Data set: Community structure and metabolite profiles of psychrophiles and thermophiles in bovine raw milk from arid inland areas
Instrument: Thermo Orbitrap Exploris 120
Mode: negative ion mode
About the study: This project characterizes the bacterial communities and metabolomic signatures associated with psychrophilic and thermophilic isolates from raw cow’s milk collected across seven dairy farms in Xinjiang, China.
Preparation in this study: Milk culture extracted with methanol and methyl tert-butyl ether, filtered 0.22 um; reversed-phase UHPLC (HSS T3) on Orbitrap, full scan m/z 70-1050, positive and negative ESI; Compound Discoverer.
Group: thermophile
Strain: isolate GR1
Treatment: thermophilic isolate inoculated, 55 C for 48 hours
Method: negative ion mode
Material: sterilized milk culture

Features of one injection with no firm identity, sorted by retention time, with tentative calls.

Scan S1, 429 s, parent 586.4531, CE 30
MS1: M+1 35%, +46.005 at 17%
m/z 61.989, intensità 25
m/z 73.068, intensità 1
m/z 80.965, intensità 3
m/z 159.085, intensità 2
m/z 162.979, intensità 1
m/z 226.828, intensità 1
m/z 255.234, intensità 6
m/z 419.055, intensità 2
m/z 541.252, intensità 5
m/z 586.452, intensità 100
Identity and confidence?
Ion formula probably C33H64NO5S-. Likely class: Fatty Acyls. (p = 0.86).
Annotated peaks: 80.965 HO3S-; 159.085 C8H15OS-; 255.234 C16H31O2-; 586.452 C33H64NO5S- precursor

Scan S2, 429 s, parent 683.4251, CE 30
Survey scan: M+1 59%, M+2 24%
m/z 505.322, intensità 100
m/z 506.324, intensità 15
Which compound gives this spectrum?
Tentative formulas, best first: C34H59N4O10-, score 0.08.

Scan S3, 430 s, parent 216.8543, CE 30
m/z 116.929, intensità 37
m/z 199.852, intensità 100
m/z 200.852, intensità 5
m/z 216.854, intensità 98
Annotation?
Likely inorganic or metal-containing ion. (p = 0.80)

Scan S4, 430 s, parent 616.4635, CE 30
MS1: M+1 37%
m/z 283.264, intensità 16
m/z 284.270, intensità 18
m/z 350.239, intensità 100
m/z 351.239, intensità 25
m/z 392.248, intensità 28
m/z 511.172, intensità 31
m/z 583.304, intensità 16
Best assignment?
Ion formula probably C34H66NO6S-. (p = 0.68).
Chance of each structure for C34H67NO6S [M-H]-: CC(C)CCCCCCCC=CCCC(O)CC(=O)NC(CS(=O)(=O)O)C(O)CCCCCCCCCCCC(C)C: 12%; none of these: 88%
Annotated peaks: 350.239 C17H36NO4S-; 392.248 C19H38NO5S-

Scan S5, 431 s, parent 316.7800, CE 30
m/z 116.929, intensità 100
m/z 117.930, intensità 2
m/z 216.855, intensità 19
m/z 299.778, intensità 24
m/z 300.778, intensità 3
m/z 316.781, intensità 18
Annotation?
Likely inorganic or metal-containing ion. (p = 0.80)

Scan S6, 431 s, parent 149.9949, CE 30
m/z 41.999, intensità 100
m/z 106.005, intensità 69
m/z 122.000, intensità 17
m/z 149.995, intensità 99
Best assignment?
C5N3O3-; most likely C5HN3O3 as [M-H]-. No structure assigned.

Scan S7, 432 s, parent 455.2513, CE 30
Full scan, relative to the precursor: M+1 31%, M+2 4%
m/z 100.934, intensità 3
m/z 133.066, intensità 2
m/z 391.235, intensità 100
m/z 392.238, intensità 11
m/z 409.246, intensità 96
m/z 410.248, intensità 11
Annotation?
Losses from the precursor: CH2O2 to 409.246, CH2O2 + H2O to 391.235. Tentative formulas, best first: C23H40N2O3PS-, score 0.13.

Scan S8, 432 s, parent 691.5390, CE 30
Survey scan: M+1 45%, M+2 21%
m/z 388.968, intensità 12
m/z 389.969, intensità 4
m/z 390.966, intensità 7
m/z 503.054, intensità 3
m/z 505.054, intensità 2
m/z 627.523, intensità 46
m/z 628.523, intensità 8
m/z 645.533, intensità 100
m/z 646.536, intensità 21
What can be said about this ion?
Likely inorganic or metal-containing ion. (p = 0.80)

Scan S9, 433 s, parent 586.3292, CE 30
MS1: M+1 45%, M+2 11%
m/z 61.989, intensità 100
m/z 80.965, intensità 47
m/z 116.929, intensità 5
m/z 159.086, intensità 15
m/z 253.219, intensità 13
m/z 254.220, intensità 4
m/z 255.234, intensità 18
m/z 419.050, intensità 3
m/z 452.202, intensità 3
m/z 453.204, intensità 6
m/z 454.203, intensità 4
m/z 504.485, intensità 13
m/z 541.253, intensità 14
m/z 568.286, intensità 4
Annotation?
No annotation.

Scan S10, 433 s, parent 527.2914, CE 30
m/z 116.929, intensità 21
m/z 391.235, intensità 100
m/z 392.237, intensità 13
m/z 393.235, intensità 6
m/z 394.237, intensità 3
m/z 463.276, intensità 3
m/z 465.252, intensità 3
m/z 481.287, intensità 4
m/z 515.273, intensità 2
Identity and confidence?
Tentative formulas, best first: C25H43N4O6S-, score 0.12. The spectrum may be mixed.

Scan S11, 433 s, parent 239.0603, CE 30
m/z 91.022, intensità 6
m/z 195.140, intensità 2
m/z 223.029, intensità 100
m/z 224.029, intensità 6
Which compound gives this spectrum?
Tentative formulas, best first: C8H15O6S-, score 0.72. If right, neutral C8H16O6S, [M-H]-. If C8H15O6S-: peaks explained: 223.029 C7H11O6S-, 91.022 C3H7OS-.

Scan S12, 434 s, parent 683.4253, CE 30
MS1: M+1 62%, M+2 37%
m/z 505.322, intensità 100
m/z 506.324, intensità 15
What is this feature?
Tentative formulas, best first: C34H59N4O10-, score 0.18.

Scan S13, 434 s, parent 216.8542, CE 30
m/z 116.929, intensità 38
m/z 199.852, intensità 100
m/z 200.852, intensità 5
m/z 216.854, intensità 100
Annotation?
Likely inorganic or metal-containing ion. (p = 0.80)

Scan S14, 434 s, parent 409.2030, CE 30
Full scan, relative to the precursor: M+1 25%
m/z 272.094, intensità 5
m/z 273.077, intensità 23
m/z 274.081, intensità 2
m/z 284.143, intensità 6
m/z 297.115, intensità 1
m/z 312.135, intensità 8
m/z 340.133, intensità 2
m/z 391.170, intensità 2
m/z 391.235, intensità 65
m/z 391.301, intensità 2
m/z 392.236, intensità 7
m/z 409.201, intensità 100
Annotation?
Ion formula probably C25H29O5-.

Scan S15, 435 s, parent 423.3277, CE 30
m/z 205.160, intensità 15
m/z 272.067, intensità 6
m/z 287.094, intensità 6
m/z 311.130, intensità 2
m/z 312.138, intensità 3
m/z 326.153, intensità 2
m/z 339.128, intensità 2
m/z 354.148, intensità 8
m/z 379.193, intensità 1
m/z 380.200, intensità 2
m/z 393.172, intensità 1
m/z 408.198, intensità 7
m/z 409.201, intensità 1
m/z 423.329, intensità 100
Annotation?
C29H43O2-; most likely C29H44O2 as [M-H]-. No structure assigned. The spectrum may be mixed.
